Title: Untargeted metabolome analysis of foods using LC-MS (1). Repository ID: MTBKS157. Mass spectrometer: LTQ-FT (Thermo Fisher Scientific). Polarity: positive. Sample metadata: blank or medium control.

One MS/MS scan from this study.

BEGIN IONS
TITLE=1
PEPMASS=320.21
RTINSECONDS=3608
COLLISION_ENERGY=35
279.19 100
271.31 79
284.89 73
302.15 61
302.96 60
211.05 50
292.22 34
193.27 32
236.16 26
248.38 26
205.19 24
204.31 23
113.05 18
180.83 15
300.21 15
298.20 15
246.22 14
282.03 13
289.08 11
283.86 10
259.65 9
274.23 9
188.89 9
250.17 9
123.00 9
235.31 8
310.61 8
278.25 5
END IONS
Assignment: Best ion formula, uncertain: C15H30NO6+. The call may need more than this one scan.
